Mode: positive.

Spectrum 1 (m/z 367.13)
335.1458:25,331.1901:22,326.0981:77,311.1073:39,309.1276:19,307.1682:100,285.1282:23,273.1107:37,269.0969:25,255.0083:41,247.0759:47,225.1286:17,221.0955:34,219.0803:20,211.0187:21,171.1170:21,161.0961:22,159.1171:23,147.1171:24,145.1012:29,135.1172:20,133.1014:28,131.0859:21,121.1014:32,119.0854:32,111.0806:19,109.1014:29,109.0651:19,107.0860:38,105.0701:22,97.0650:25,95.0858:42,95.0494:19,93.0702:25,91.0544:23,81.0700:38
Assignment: By mass alone: 171.1170 C13H15+, 159.1171 C12H15+, 147.1171 C11H15+, 145.1012 C11H13+, 135.1172 C10H15+, 133.1014 C10H13+, 131.0859 C10H11+, 121.1014 C9H13+, 119.0854 C9H11+, 111.0806 C7H11O+, 109.1014 C8H13+, 109.0651 C7H9O+, 107.0860 C8H11+, 105.0701 C8H9+, 97.0650 C6H9O+, 95.0858 C7H11+, 95.0494 C6H7O+, 93.0702 C7H9+, 91.0544 C7H7+, 81.0700 C6H9+. RT = 10.2 min

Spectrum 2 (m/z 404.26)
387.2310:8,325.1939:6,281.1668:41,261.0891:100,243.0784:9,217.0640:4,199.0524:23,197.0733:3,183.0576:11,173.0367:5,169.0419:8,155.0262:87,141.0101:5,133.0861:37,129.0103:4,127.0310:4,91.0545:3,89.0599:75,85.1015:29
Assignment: By mass alone: 133.0861 C6H13O3+, 89.0599 C4H9O2+, 85.1015 C6H13+. RT = 10.8 min

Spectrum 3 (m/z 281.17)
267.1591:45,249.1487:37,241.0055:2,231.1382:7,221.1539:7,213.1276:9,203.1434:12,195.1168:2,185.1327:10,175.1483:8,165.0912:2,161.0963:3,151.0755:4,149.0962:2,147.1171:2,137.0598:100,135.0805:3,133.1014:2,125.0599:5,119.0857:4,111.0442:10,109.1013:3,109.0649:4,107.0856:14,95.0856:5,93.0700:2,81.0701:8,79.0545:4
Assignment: By mass alone: 107.0856 C8H11+, 81.0701 C6H9+. RT = 10.2 min

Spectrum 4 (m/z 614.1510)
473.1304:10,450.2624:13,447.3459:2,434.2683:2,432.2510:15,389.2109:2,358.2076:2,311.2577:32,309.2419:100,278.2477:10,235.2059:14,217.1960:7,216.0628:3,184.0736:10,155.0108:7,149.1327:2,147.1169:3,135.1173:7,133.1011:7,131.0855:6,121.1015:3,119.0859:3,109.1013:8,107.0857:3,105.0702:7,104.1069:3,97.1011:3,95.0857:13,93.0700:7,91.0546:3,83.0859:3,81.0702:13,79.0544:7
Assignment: By mass alone: 135.1173 C10H15+, 133.1011 C10H13+, 131.0855 C10H11+, 109.1013 C8H13+, 105.0702 C8H9+, 95.0857 C7H11+, 93.0700 C7H9+, 81.0702 C6H9+, 79.0544 C6H7+. RT = 10.1 min

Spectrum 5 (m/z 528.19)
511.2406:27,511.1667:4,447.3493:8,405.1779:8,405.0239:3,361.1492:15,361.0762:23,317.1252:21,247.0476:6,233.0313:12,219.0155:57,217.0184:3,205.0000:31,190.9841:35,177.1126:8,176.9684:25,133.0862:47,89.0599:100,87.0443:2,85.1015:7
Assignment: By mass alone: 133.0862 C6H13O3+, 89.0599 C4H9O2+, 85.1015 C6H13+. RT = 11.1 min

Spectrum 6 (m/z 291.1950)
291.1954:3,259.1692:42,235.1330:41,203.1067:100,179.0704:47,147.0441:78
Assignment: No annotation. RT = 10.7 min

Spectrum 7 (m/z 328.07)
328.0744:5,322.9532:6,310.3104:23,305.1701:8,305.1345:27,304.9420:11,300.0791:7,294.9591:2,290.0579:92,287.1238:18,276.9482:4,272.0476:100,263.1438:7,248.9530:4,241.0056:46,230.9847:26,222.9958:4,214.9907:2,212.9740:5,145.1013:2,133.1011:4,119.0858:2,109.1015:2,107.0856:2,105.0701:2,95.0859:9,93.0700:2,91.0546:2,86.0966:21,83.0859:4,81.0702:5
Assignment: By mass alone: 95.0859 C7H11+, 86.0966 C5H12N+, 81.0702 C6H9+. RT = 9.7 min

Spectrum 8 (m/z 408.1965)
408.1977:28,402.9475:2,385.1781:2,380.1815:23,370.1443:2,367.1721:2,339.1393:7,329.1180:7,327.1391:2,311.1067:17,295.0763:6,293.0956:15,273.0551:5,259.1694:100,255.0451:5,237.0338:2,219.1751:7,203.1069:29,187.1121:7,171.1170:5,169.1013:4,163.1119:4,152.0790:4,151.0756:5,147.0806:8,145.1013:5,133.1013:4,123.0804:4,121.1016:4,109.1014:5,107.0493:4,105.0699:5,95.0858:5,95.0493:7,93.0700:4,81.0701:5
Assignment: By mass alone: 151.0756 C9H11O2+, 145.1013 C11H13+, 95.0493 C6H7O+, 81.0701 C6H9+. RT = 10.0 min

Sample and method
Organism listed for the study: Pseudonitzschia
Acquired on: Q-Exactive
Study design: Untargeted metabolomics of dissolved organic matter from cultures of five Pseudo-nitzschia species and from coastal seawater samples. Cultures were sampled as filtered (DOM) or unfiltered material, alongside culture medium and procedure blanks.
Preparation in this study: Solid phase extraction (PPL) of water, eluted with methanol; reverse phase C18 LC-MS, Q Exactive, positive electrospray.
Setting: coastal seawater site
Material: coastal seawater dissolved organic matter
Extract: unfiltered
Dataset: Pseudonitzschia Metabolomes
Keywords: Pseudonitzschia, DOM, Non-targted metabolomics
